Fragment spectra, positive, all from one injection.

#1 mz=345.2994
57.0728 Th, 61
71.0881 Th, 61
81.0708 Th, 49 C6H9+
85.1024 Th, 35
95.0887 Th, 38
109.1026 Th, 46 C8H13+
123.1145 Th, 33
151.1498 Th, 24
153.0678 Th, 22
253.2518 Th, 205 C17H33O+
271.2629 Th, 83 C17H35O2+
327.2896 Th, 1000 C20H39O3+
328.0826 Th, 234
345.3012 Th, 233 precursor
Which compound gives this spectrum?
A weak lead: MG 17:0, C20H40O4, [M+H]+. (p = 0.62). Retention time: 196 s.

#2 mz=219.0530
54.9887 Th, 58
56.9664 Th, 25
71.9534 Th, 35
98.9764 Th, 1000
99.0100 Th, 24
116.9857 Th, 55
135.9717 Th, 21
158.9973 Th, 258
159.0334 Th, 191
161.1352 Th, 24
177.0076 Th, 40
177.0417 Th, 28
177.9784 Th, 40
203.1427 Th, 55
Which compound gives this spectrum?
Likely metal adduct ion. (p = 0.60). Retention time: 214 s.

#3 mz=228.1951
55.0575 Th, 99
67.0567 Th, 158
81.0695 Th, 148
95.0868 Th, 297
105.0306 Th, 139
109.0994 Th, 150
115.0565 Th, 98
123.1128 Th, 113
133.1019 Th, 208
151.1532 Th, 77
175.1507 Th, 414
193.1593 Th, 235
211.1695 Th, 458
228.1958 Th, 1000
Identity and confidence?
Precursor loses NH3 to 211.1695, H2O + NH3 to 193.1593. By mass alone: 95.0868 C7H11+. Formula: undetermined. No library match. Retention time: 218 s.

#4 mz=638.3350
215.1441 Th, 42 C15H19O+
223.0527 Th, 75 C11H12O3P+
271.2067 Th, 104 C19H27O+
279.1155 Th, 107
335.1780 Th, 163
397.0615 Th, 40 C17H19O7P2+
433.1549 Th, 29
453.1229 Th, 147 C21H27O7P2+
509.1839 Th, 328 C25H35O7P2+
565.2462 Th, 422 C29H43O7P2+
619.3185 Th, 30
621.3079 Th, 1000 C33H51O7P2+
622.9418 Th, 50
638.3337 Th, 100 precursor
What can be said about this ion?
Tentative composition C33H54NO7P2+. (p = 0.59). Retention time: 288 s.
Structure candidates for C33H50O7P2 [M+NH4]+, most likely first: CC(C)(C)c1ccc(OP2OCC3(CO2)COP(=O)(Oc2ccc(C(C)(C)C)cc2C(C)(C)C)OC3)c(C(C)(C)C)c1: 0.39; other: 0.61

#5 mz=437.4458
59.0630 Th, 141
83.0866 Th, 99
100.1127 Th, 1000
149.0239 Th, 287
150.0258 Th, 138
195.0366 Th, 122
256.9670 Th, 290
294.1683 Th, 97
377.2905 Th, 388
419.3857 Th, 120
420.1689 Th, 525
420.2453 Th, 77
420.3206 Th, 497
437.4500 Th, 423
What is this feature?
C28H57N2O+; most likely C28H56N2O as [M+H]+. No structure assigned. Retention time: 280 s.

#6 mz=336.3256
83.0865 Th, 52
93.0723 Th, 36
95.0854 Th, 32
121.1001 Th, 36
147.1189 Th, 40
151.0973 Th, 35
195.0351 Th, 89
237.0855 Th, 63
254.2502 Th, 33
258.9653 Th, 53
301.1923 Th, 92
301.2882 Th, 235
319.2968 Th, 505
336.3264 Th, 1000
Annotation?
Tentative composition C22H42NO+. Retention time: 240 s.

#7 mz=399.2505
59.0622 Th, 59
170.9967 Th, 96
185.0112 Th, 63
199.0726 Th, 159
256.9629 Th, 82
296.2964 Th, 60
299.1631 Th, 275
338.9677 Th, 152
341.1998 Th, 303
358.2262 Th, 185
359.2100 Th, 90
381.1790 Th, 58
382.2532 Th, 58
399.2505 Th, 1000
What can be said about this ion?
Tentative composition C18H40O7P+. This scan alone may not settle the call. Retention time: 195 s.

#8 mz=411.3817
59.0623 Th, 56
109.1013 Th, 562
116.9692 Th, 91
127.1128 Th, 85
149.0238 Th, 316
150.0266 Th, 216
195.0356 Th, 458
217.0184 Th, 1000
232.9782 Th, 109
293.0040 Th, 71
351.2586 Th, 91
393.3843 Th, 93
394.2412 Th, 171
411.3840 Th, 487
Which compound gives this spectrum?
Tentative composition C26H51O3+. Another ion of the same compound would help confirm this. Retention time: 282 s.

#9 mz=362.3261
57.0731 Th, 39
71.0875 Th, 33
81.0717 Th, 20
85.1024 Th, 25
95.0870 Th, 36
109.1021 Th, 24
123.1179 Th, 20
253.2532 Th, 239 C17H33O+
271.2635 Th, 50 C17H35O2+
326.2349 Th, 22
327.2902 Th, 1000 C20H39O3+
345.3011 Th, 527 C20H41O4+
362.3279 Th, 79 precursor
What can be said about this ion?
Likely the lipid MG 17:0 (C20H40O4, [M+NH4]+). (p = 0.83). Retention time: 196 s.

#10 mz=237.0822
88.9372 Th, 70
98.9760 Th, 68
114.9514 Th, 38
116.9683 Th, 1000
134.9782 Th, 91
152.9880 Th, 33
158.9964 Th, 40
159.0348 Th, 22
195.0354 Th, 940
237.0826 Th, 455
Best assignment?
Reads as calcium adduct ion (CaC8H21O3S+). (p = 0.93). Retention time: 211 s.

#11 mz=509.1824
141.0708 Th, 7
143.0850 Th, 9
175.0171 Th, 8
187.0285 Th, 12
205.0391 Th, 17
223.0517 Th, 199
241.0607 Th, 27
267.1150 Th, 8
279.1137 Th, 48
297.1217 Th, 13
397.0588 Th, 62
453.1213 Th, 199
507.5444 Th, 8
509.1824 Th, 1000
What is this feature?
Likely metal adduct ion. (p = 0.66). Retention time: 289 s.

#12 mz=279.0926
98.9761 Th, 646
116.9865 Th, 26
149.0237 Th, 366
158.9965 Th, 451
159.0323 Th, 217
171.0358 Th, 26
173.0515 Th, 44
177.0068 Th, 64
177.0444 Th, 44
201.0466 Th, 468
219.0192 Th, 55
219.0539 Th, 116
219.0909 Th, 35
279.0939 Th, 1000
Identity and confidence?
Composition C18H16OP+; not identified further. Much of the strong signal is not assigned to this ion. Retention time: 216 s.

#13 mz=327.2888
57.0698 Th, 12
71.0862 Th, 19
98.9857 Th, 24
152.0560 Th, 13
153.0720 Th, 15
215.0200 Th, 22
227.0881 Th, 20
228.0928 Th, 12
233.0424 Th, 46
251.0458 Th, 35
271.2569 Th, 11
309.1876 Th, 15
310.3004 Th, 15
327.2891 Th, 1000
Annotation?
Composition C20H39O3+; not identified further. Another ion of the same compound would help confirm this. Retention time: 196 s.

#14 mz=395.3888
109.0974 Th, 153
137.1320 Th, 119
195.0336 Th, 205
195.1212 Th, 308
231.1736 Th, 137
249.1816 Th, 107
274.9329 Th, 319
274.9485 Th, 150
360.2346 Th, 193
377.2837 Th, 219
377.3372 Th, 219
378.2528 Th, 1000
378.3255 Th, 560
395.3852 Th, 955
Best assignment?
Formula: undetermined. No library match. Retention time: 230 s.

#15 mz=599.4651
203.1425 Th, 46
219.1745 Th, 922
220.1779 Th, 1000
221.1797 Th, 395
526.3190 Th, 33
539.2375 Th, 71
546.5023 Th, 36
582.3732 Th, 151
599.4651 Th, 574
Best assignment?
Tentative composition C36H64NaO5+. Another ion of the same compound would help confirm this. Retention time: 199 s.

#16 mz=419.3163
57.0726 Th, 64
71.0866 Th, 162 C5H11+
85.1040 Th, 105
127.1484 Th, 165 C9H19+
149.0227 Th, 746 C8H5O3+
195.0361 Th, 66
275.1648 Th, 141 C17H23O3+
293.1654 Th, 59
298.9349 Th, 54
314.9707 Th, 53
314.9901 Th, 70
360.3134 Th, 54
360.3269 Th, 42
419.3149 Th, 1000 precursor
What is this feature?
Tentatively Diisononyl phthalate, CC(C)CCCCCCOC(=O)c1ccccc1C(=O)OCCCCCCC(C)C or a related isomer (C26H42O4, [M+H]+). Likely class: Benzene and substituted derivatives. This scan alone may not settle the call. (p = 0.50). Retention time: 272 s.
Structure candidates for C26H42O4 [M+H]+, most likely first: Diisononyl phthalate, CC(C)CCCCCCOC(=O)c1ccccc1C(=O)OCCCCCCC(C)C: 0.50; Bis(3,5,5-trimethylhexyl) phthalate, CC(CCOC(=O)c1ccccc1C(=O)OCCC(C)CC(C)(C)C)CC(C)(C)C: 0.08; Dinonyl phthalate, CCCCCCCCCOC(=O)c1ccccc1C(=O)OCCCCCCCCC: 0.05; other: 0.37

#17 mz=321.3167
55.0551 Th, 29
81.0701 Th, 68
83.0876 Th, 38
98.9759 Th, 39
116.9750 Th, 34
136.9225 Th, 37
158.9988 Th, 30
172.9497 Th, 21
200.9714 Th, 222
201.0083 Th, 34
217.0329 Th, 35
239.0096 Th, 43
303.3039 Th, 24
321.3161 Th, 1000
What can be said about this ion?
Composition C22H41O+; not identified further. This scan alone may not settle the call. Retention time: 279 s.

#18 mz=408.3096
71.0873 Th, 28
113.1330 Th, 28
149.0234 Th, 1000 C8H5O3+
167.0339 Th, 136 C8H7O4+
261.1496 Th, 29
279.1589 Th, 89 C16H23O4+
391.2842 Th, 397 C24H39O4+
What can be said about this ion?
C24H42NO4+; most likely C24H38O4 as [M+NH4]+. No structure assigned. Likely class: Benzene and substituted derivatives. (p = 0.87). Retention time: 250 s.
Structure candidates for C24H38O4 [M+NH4]+, most likely first: Bis(2-ethylhexyl) terephthalate, CCCCC(CC)COC(=O)c1ccc(C(=O)OCC(CC)CCCC)cc1: 0.30; bis(2-ethylhexyl) benzene-1,3-dicarboxylate, CCCCC(CC)COC(=O)c1cccc(C(=O)OCC(CC)CCCC)c1: 0.09; dioctyl benzene-1,4-dicarboxylate, CCCCCCCCOC(=O)c1ccc(C(=O)OCCCCCCCC)cc1: 0.06; bis(6-methylheptyl) benzene-1,3-dicarboxylate, CC(C)CCCCCOC(=O)c1cccc(C(=O)OCCCCCC(C)C)c1: 0.04; dioctyl benzene-1,3-dicarboxylate, CCCCCCCCOC(=O)c1cccc(C(=O)OCCCCCCCC)c1: 0.04; other: 0.47

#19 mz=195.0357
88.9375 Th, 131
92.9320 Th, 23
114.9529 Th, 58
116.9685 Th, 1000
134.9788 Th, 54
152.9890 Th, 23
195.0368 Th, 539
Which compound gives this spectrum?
Likely inorganic or metal-containing ion. (p = 0.80). Retention time: 211 s.

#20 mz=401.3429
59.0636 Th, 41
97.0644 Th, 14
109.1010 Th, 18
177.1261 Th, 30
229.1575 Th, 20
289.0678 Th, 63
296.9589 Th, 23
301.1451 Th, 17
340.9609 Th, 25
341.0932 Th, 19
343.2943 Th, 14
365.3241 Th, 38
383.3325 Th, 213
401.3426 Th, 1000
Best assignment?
C27H45O2+; most likely C27H44O2 as [M+H]+. No structure assigned. Retention time: 233 s.

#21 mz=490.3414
249.0684 Th, 44 C13H14O3P+
305.1295 Th, 236 C17H22O3P+
361.1947 Th, 580 C21H30O3P+
417.2530 Th, 458 C25H38O3P+
473.3170 Th, 1000 C29H46O3P+
Identity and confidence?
Tentative composition C29H49NO3P+. (p = 0.78). Retention time: 287 s.
Structure candidates for C29H45O3P [M+NH4]+, most likely first: bis(2,4-ditert-butylphenyl) methyl phosphite, COP(Oc1ccc(C(C)(C)C)cc1C(C)(C)C)Oc1ccc(C(C)(C)C)cc1C(C)(C)C: 0.30; CC(C)(C)c1ccc(OP(C)(=O)Oc2ccc(C(C)(C)C)cc2C(C)(C)C)c(C(C)(C)C)c1: 0.11; other: 0.59

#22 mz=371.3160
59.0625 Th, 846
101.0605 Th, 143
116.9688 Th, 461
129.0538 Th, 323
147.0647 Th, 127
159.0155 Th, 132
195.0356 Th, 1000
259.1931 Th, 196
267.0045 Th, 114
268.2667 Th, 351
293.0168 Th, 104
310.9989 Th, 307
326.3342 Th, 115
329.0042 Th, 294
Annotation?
Tentative composition C22H43O4+. This scan alone may not settle the call. Much of the strong signal is not assigned to this ion. Retention time: 260 s.

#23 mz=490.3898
55.0563 Th, 28
57.0747 Th, 21
83.0893 Th, 67
100.1132 Th, 669 C6H14N+
100.8905 Th, 14
149.0228 Th, 37 C8H5O3+
195.0334 Th, 85
391.2968 Th, 67
455.3373 Th, 116
455.3691 Th, 43
490.3882 Th, 1000 precursor
Which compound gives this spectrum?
Tentative composition C30H52NO4+. Likely class: Steroids and steroid derivatives. (p = 0.51). Retention time: 250 s.

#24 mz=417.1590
57.0726 Th, 22
147.0202 Th, 17 C5H8O3P+
147.1170 Th, 69 C11H15+
159.0807 Th, 16 C11H11O+
213.1634 Th, 14 C16H21+
215.1430 Th, 50 C15H19O+
223.0523 Th, 70 C11H12O3P+
229.0026 Th, 58 C5H11O6P2+
271.2055 Th, 57
279.1150 Th, 91 C15H20O3P+
305.0346 Th, 54 C11H15O6P2+
335.1776 Th, 128 C19H28O3P+
361.0966 Th, 130 C15H23O6P2+
417.1597 Th, 1000 precursor
What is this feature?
Tentatively CC(C)(C)c1ccc(OP2OCC3(COP(O)OC3)CO2)c(C(C)(C)C)c1 (C19H30O6P2, [M+H]+). (p = 0.53). Retention time: 283 s.
Structure candidates for C19H30O6P2 [M+H]+, most likely first: CC(C)(C)c1ccc(OP2OCC3(COP(O)OC3)CO2)c(C(C)(C)C)c1: 0.53; other: 0.47

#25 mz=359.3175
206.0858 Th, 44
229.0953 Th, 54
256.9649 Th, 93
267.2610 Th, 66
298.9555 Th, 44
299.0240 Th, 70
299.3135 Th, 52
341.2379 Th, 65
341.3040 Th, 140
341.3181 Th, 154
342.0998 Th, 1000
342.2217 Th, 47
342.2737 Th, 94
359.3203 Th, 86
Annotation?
Composition C21H43O4+; not identified further. This scan alone may not settle the call. Retention time: 229 s.

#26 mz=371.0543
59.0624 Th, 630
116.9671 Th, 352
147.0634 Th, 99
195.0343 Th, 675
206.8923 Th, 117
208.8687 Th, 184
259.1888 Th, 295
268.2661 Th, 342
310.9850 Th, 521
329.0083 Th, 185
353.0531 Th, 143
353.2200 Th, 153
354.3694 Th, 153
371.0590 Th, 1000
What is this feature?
Precursor loses C3H6 to 329.0083. Formula: undetermined. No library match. Retention time: 219 s.

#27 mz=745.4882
163.1123 Th, 40
203.1430 Th, 21
219.1750 Th, 1000 C15H23O+
672.4022 Th, 25
728.4647 Th, 130 C44H62N3O6+
745.4919 Th, 917 precursor
Identity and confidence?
Tentatively CC(C)(C)c1cc(Cn2c(=O)n(Cc3cc(C(C)(C)C)c(O)c(C(C)(C)C)c3)c(=O)n(Cc3cc(C(C)(C)C)c(O)c(C(C)(C)C)c3)c2=O)ccc1O (C44H61N3O6, [M+NH4]+). (p = 0.67). Retention time: 259 s.
Structure candidates for C44H61N3O6 [M+NH4]+, most likely first: CC(C)(C)c1cc(Cn2c(=O)n(Cc3cc(C(C)(C)C)c(O)c(C(C)(C)C)c3)c(=O)n(Cc3cc(C(C)(C)C)c(O)c(C(C)(C)C)c3)c2=O)ccc1O: 0.67; other: 0.33

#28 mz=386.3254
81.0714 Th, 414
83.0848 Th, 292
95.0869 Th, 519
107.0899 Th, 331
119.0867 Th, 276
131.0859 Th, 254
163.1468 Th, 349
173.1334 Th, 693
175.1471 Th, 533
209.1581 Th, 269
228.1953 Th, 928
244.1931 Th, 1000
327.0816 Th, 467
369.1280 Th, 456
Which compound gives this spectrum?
Candidate ion formulas, none certain: C22H44NO4+, score 0.83. Under C22H44NO4+: assigned ions: 244.1931 C13H26NO3+, 228.1953 C13H26NO2+, 175.1471 C13H19+, 173.1334 C13H17+, 131.0859 C10H11+, 119.0867 C9H11+, 95.0869 C7H11+, 83.0848 C6H11+. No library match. Retention time: 191 s.

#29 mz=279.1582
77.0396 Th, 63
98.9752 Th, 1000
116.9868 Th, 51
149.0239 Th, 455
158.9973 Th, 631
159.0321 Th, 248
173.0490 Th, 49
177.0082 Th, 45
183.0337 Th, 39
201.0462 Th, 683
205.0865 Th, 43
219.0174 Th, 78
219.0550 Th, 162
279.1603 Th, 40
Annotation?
Tentative composition C16H23O4+. Possibly formed in the source. Much of the strong signal is not assigned to this ion. Retention time: 252 s.

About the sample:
Species: Homo sapiens
Time: 3 months
Method: positive mode
Material: serum
Treatment: aromatase inhibitor therapy
Clinical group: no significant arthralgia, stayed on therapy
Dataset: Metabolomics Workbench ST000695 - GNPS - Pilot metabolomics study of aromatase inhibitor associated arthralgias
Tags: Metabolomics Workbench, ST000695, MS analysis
